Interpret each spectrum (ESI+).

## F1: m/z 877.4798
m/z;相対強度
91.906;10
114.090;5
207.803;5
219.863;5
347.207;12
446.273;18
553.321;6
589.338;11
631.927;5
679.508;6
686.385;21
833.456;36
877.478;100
Ion formula probably C43H66N8NaO10+. Estimated probability 0.88. RT 3.1 min.

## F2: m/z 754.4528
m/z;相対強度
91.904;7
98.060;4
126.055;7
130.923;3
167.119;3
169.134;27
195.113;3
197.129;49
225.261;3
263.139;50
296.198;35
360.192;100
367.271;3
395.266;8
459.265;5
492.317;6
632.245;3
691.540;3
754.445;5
Assigned ions: 263.139 C14H19N2O3+, 197.129 C10H17N2O2+. Ion formula probably C39H60N7O8+. Estimated probability 0.69. RT 3.1 min.
Candidates for C39H59N7O8 [M+H]+, with the chance of each: 7% CC(C)C(NC(=O)C1CCCN1)C(=O)NC(C(=O)NC(C(=O)N1CCCC1C(=O)N1CCCC1C(=O)NC(Cc1ccccc1)C(=O)O)C(C)C)C(C)C (in silico) | 3% CC(C)C(N)C(=O)N1CCCC1C(=O)NC(C(=O)NC(C(=O)N1CCCC1C(=O)N1CCCC1C(=O)NC(Cc1ccccc1)C(=O)O)C(C)C)C(C)C (in silico) | 90% other

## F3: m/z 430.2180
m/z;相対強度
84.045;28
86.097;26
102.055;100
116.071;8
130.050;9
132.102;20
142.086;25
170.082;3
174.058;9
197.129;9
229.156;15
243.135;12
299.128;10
By mass alone: 142.086 C7H12NO2+, 130.050 C5H8NO3+, 102.055 C4H8NO2+, 86.097 C5H12N+, 84.045 C4H6NO+. Often a marker: 86.097 (leucine or isoleucine immonium), 84.045 (glutamate or glutamine fragment); isomers are possible. Candidate ion formulas, none certain: C19H32N3O8+, score 0.17. RT 3.1 min.

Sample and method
Source: Bacillus subtilis
Acquired on: Q Exactive
Preparation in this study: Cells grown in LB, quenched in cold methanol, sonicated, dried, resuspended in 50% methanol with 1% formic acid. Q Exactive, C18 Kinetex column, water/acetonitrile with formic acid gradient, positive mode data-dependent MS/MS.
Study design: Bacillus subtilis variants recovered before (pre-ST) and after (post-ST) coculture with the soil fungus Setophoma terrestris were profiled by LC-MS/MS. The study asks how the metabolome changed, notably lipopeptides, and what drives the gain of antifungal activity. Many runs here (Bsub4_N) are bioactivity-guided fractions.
Data set: Bacillus-Fungus interaction IV
Repository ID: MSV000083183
